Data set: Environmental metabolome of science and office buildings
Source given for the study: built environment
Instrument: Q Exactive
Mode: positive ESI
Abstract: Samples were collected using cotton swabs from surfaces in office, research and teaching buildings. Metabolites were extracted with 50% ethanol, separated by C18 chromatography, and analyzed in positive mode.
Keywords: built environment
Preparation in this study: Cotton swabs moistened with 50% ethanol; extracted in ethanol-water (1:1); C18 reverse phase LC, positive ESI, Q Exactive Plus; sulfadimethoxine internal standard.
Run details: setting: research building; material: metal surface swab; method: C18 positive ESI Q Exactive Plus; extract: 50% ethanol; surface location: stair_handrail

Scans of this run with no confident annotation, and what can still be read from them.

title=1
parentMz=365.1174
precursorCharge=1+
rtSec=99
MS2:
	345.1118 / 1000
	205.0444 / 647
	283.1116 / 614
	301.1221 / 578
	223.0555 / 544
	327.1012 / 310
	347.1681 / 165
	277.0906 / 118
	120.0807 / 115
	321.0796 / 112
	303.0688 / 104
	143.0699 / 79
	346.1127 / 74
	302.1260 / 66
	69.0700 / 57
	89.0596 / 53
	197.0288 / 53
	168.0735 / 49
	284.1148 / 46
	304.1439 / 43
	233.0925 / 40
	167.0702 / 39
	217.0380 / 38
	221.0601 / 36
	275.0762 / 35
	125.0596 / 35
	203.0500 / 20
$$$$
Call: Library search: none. No formula scored well. Losses from the precursor: HF to 345.1118. Small ions: 143.0699 C7H11O3+, 120.0807 C8H10N+, 89.0596 C4H9O2+, 69.0700 C5H9+.

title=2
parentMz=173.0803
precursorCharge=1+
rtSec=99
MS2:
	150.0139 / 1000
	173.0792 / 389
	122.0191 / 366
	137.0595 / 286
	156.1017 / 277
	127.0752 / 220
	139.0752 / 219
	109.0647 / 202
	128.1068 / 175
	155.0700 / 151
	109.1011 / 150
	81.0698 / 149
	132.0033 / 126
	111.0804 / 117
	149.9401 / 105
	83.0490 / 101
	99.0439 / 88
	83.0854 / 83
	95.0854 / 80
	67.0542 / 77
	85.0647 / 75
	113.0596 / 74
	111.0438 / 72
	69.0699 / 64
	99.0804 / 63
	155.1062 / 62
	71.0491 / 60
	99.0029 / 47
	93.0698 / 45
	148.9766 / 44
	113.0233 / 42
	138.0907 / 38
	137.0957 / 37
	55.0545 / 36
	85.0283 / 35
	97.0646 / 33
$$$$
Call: Composition C8H13O4+; not identified further. Some main peaks are unassigned, so the spectrum may be mixed.

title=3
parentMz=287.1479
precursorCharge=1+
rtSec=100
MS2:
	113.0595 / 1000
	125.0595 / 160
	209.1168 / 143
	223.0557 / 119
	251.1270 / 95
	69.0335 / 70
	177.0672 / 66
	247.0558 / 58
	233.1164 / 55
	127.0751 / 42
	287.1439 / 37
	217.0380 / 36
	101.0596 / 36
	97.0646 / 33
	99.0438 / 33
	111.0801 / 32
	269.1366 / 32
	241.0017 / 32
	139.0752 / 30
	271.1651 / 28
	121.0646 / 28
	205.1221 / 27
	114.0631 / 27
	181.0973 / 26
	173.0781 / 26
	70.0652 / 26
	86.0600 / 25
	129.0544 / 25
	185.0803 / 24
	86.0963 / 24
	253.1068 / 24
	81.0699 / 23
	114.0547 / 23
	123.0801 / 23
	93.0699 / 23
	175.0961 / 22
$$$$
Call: [M+H]+ of C14H22O6; best candidate, uncertain: C=C(C)C(=O)OCCOCCOCCOC(=O)C(=C)C. Confidence 0.52.
Possible structures for C14H22O6 [M+H]+ (probability): C=C(C)C(=O)OCCOCCOCCOC(=O)C(=C)C (52%); not listed (48%)
Annotated peaks: 69.0335 C4H5O+; 113.0595 C6H9O2+; 125.0595 C7H9O2+; 127.0751 C7H11O2+; 209.1168 C12H17O3+ loss of C2H6O3; 233.1164 C14H17O3+ loss of 3 H2O; 251.1270 C14H19O4+ loss of 2 H2O

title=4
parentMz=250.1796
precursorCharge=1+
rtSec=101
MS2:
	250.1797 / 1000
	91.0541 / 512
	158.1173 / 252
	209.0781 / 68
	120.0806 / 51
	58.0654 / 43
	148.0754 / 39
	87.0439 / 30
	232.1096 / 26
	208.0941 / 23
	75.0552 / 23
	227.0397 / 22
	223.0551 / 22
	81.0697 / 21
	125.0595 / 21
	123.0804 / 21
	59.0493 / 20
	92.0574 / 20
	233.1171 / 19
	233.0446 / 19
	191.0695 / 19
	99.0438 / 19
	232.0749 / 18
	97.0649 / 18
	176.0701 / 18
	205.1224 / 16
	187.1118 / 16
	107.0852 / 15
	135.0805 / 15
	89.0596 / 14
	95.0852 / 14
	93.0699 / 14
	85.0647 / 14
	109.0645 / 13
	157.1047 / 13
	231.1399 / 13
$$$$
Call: C15H24NO2+; most likely C15H24NO2 as [M]+. No structure assigned. Confidence 0.83.
Possible structures for C15H24NO2 [M]+ (probability): C[N+](C)(CCCCCC(=O)O)Cc1ccccc1 (in silico) (23%); not listed (77%)
Annotated peaks: 58.0654 C3H8N+; 81.0697 C6H9+; 87.0439 C4H7O2+; 91.0541 C7H7+; 120.0806 C8H10N+; 123.0804 C8H11O+; 125.0595 C7H9O2+; 148.0754 C9H10NO+; 158.1173 C8H16NO2+ loss of C7H8; 250.1797 C15H24NO2+ precursor

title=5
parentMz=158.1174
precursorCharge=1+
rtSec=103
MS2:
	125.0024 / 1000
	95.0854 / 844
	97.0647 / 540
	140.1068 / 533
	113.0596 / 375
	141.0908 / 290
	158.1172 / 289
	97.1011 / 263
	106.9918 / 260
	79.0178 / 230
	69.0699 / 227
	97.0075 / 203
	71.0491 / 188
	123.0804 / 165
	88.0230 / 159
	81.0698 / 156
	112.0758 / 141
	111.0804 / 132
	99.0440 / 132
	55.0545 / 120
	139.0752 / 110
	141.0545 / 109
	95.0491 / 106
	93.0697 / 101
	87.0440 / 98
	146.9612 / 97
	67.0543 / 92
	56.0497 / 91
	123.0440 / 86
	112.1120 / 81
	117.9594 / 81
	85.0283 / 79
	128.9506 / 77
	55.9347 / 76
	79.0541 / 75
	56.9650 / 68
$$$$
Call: Composition C8H16NO2+; not identified further. Confidence 0.99.
Annotated peaks: 55.0545 C4H7+; 56.0497 C3H6N+; 67.0543 C5H7+ loss of C3H9NO2; 69.0699 C5H9+ loss of C3H7NO2; 71.0491 C4H7O+ loss of C4H9NO; 79.0178 C5H3O+ loss of C3H13NO; 79.0541 C6H7+ loss of C2H9NO2; 81.0698 C6H9+ loss of C2H7NO2; 85.0283 C4H5O2+ loss of C4H11N; 87.0440 C4H7O2+ loss of C4H9N; 93.0697 C7H9+ loss of CH7NO2; 95.0491 C6H7O+ loss of C2H9NO; 95.0854 C7H11+ loss of CH5NO2; 97.0647 C6H9O+ loss of C2H7NO; 97.1011 C7H13+ loss of CH3NO2; 99.0440 C5H7O2+ loss of C3H9N; 111.0804 C7H11O+ loss of CH5NO; 112.0758 C6H10NO+ loss of C2H6O; 112.1120 C7H14N+ loss of CH2O2; 113.0596 C6H9O2+ loss of C2H7N; 123.0804 C8H11O+ loss of H2O + NH3; 140.1068 C8H14NO+ loss of H2O; 141.0908 C8H13O2+ loss of NH3; 158.1172 C8H16NO2+ precursor

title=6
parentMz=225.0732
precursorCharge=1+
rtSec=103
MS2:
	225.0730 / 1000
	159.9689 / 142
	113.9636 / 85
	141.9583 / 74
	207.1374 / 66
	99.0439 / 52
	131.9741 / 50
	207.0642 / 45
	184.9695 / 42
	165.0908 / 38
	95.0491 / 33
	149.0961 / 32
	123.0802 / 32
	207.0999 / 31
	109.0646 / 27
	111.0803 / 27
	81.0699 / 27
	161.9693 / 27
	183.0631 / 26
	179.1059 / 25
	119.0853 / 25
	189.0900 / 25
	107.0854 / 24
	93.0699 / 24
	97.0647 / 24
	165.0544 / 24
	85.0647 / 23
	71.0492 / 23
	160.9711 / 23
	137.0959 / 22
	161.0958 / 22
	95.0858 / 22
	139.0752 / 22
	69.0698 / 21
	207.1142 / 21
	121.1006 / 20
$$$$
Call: Tentative composition C9H14NaO5+. This ion alone may not settle the call.

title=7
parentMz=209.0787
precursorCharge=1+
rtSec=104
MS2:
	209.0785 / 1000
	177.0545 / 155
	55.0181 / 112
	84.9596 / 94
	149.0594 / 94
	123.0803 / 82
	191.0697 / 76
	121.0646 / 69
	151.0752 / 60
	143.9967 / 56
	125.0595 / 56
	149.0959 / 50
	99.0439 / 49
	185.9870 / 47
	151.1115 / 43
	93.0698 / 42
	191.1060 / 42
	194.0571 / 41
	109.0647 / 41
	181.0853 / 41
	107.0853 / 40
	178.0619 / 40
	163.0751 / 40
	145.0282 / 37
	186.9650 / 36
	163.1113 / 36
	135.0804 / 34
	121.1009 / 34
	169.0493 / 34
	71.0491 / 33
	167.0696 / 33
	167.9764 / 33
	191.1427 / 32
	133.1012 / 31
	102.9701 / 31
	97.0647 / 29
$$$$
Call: Tentative composition C9H14NaO4+. This ion alone may not settle the call.

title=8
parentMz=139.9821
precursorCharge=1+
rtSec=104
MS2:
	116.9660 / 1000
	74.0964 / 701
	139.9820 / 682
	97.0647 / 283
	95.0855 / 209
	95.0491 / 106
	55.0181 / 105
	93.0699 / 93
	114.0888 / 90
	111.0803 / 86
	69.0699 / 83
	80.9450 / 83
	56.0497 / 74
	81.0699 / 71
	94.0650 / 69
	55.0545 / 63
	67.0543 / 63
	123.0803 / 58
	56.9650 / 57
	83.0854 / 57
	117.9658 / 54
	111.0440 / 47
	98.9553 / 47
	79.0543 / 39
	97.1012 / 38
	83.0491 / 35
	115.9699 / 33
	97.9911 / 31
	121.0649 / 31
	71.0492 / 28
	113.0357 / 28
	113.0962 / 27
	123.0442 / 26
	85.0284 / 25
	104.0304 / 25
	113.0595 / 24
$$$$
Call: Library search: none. No formula scored well.

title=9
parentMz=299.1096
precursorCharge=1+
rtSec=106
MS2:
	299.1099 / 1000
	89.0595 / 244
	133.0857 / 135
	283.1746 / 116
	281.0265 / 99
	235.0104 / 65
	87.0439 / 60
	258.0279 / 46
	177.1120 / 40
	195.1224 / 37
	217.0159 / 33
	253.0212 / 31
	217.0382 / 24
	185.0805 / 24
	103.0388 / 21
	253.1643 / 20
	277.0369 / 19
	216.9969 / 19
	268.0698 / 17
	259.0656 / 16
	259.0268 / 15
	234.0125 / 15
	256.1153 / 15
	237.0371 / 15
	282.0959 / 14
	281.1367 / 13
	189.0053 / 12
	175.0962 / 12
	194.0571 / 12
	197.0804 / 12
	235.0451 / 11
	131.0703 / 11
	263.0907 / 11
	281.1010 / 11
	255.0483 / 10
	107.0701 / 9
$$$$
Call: Tentative composition C12H20NaO7+. This spectrum alone may not be enough to confirm it. Confidence 0.63.
Possible structures for C12H20O7 [M+Na]+ (probability): Triethyl citrate, CCOC(=O)CC(O)(CC(=O)OCC)C(=O)OCC (44%); not listed (56%)
Annotated peaks: 87.0439 C4H7O2+; 89.0595 C4H9O2+; 103.0388 C4H7O3+; 131.0703 C6H11O3+; 133.0857 C6H13O3+; 175.0962 C8H15O4+; 177.1120 C8H17O4+; 185.0805 C9H13O4+; 195.1224 C8H19O5+; 197.0804 C10H13O4+; 299.1099 C12H20NaO7+ precursor

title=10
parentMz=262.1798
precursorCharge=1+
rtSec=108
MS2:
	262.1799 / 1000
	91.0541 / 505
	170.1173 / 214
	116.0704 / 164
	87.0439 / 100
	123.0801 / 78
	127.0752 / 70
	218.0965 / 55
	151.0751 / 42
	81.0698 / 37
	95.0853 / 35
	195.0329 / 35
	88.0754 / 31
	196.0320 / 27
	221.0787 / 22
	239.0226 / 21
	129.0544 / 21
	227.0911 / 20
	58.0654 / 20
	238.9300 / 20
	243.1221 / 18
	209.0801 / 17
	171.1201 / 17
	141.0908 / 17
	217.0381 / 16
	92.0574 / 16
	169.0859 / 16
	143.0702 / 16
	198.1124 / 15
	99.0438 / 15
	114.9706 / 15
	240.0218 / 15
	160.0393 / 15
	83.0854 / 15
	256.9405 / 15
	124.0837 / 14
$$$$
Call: C16H24NO2+; most likely C16H23NO2 as [M+H]+. No structure assigned. Confidence 0.83.
Annotated peaks: 58.0654 C3H8N+; 81.0698 C6H9+; 87.0439 C4H7O2+; 88.0754 C4H10NO+; 91.0541 C7H7+; 95.0853 C7H11+; 116.0704 C5H10NO2+; 123.0801 C8H11O+; 127.0752 C7H11O2+; 151.0751 C9H11O2+; 170.1173 C9H16NO2+ loss of C7H8; 262.1799 C16H24NO2+ precursor

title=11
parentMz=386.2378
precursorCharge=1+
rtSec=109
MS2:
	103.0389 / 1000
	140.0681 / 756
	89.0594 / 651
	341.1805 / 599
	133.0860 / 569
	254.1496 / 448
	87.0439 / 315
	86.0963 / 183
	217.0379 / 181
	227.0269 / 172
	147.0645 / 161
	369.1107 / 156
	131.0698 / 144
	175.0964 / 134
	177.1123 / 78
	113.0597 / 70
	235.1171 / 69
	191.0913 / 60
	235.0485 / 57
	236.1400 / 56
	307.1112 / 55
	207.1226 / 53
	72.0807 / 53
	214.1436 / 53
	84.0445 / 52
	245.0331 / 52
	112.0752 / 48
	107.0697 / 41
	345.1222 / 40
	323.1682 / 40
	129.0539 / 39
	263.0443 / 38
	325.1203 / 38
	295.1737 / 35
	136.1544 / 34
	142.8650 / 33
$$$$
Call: C16H36NO9+; most likely C16H32O9 as [M+NH4]+. No structure assigned. Confidence 0.85.
Possible structures for C16H32O9 [M+NH4]+ (probability): CCOC(=O)COCCOCCOCCOCCOCCOCCO (15%); not listed (85%)
Annotated peaks: 87.0439 C4H7O2+; 89.0594 C4H9O2+; 103.0389 C4H7O3+; 107.0697 C4H11O3+; 113.0597 C6H9O2+; 131.0698 C6H11O3+; 133.0860 C6H13O3+; 147.0645 C6H11O4+; 175.0964 C8H15O4+; 177.1123 C8H17O4+; 191.0913 C8H15O5+; 207.1226 C9H19O5+; 341.1805 C14H29O9+ loss of C2H7N

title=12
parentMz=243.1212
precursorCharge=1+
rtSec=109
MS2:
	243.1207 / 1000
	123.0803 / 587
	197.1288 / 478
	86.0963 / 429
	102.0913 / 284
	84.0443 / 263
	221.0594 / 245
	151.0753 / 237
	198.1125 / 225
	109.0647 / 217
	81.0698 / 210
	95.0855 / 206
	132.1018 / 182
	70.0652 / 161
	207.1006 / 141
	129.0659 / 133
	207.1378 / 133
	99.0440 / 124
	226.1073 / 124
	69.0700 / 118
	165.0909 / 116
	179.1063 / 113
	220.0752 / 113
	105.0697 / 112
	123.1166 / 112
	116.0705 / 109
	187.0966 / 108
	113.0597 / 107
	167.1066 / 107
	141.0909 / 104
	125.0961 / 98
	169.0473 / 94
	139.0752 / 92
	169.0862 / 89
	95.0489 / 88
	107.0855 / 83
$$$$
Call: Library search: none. No formula scored well. Losses from the precursor: 2 H2O to 207.1006, CH2O2 + H2O to 179.1063, C6H10O5 to 81.0698. Small ions: 169.0862 C9H13O3+, 167.1066 C10H15O2+, 165.0909 C10H13O2+, 151.0753 C9H11O2+, 141.0909 C8H13O2+, 132.1018 C6H14NO2+, 125.0961 C8H13O+, 123.1166 C9H15+, 123.0803 C8H11O+, 113.0597 C6H9O2+, 109.0647 C7H9O+, 107.0855 C8H11+, 105.0697 C8H9+, 102.0913 C5H12NO+, 99.0440 C5H7O2+, 95.0855 C7H11+, 95.0489 C6H7O+, 86.0963 C5H12N+, 84.0443 C4H6NO+, 81.0698 C6H9+, 70.0652 C4H8N+, 69.0700 C5H9+. Often a marker: 86.0963 (leucine or isoleucine immonium), 84.0443 (glutamate or glutamine fragment), 70.0652 (proline immonium); isomers are possible.

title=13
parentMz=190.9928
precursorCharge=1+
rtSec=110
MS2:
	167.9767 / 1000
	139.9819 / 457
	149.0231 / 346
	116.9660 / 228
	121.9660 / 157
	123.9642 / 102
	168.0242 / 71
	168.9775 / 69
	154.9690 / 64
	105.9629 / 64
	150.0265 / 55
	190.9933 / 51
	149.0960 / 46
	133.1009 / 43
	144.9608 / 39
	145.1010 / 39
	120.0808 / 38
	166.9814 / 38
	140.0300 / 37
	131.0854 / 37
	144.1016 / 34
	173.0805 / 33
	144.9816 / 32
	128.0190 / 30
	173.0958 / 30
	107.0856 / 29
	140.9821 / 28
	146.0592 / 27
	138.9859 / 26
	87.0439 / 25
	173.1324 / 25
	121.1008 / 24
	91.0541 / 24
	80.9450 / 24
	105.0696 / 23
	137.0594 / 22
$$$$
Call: Reads as inorganic or metal-containing ion. Confidence 0.80.

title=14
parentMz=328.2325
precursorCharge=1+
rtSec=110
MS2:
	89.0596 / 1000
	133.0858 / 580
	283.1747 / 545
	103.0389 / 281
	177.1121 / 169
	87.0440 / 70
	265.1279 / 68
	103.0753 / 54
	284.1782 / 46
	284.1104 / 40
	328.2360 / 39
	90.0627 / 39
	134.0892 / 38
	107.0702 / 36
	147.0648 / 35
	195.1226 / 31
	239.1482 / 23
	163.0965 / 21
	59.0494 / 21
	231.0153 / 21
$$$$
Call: C14H34NO7+; most likely C14H30O7 as [M+NH4]+. No structure assigned. Confidence 0.89.
Possible structures for C14H30O7 [M+NH4]+ (probability): CCOCCOCCOCCOCCOCCOCCO (21%); CCC(O)COCCOCCOCCOCCOCCO (4%); not listed (75%)
Annotated peaks: 87.0440 C4H7O2+; 89.0596 C4H9O2+; 103.0389 C4H7O3+; 103.0753 C5H11O2+; 133.0858 C6H13O3+; 177.1121 C8H17O4+; 283.1747 C12H27O7+ loss of C2H7N; 328.2360 C14H34NO7+ precursor

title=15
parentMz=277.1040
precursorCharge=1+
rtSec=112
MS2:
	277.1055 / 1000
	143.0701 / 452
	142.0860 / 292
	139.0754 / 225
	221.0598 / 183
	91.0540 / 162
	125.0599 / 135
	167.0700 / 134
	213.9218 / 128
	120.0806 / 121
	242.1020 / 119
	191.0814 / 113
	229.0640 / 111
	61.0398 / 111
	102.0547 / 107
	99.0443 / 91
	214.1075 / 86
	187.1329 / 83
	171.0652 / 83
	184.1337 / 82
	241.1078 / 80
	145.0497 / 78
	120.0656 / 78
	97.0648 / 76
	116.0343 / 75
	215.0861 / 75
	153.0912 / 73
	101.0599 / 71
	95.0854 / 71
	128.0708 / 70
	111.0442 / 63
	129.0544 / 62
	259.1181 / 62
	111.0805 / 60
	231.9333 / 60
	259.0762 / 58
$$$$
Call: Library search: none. No formula scored well. Small ions: 171.0652 C8H11O4+, 153.0912 C9H13O2+, 145.0497 C6H9O4+, 143.0701 C7H11O3+, 142.0860 C7H12NO2+, 139.0754 C8H11O2+, 129.0544 C6H9O3+, 128.0708 C6H10NO2+, 125.0599 C7H9O2+, 120.0806 C8H10N+, 120.0656 C4H10NO3+, 116.0343 C4H6NO3+, 111.0805 C7H11O+, 111.0442 C6H7O2+, 102.0547 C4H8NO2+, 101.0599 C5H9O2+, 99.0443 C5H7O2+, 97.0648 C6H9O+, 95.0854 C7H11+, 91.0540 C7H7+. Often a marker: 120.0806 (phenylalanine immonium), 91.0540 (benzyl or tropylium); isomers are possible.

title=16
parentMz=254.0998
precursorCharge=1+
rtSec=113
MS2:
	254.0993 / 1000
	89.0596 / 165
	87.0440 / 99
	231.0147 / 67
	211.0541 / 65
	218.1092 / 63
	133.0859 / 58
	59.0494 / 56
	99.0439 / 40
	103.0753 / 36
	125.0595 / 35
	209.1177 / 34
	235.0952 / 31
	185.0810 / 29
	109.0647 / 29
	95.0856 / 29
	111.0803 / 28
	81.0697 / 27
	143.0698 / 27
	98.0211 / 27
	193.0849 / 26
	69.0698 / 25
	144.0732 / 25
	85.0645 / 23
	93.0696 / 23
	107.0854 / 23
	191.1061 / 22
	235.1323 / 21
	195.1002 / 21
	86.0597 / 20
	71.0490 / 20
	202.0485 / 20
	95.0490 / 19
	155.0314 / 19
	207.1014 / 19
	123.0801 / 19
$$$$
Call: Likely Suberyl glycine, O=C(O)CCCCCCC(=O)NCC(=O)O (C10H17NO5, [M+Na]+). This ion alone may not settle the call. Confidence 0.74.
Annotated peaks: 59.0494 C3H7O+; 69.0698 C5H9+; 71.0490 C4H7O+; 81.0697 C6H9+; 85.0645 C5H9O+; 86.0597 C4H8NO+; 87.0440 C4H7O2+; 89.0596 C4H9O2+; 93.0696 C7H9+; 95.0490 C6H7O+; 95.0856 C7H11+; 98.0211 C2H5NNaO2+; 99.0439 C5H7O2+; 103.0753 C5H11O2+; 107.0854 C8H11+; 109.0647 C7H9O+; 111.0803 C7H11O+; 123.0801 C8H11O+; 125.0595 C7H9O2+; 133.0859 C6H13O3+; 143.0698 C7H11O3+; 155.0314 C5H8NaO4+ loss of C5H9NO; 185.0810 C9H13O4+ loss of CH4NNaO; 254.0993 C10H17NNaO5+ precursor
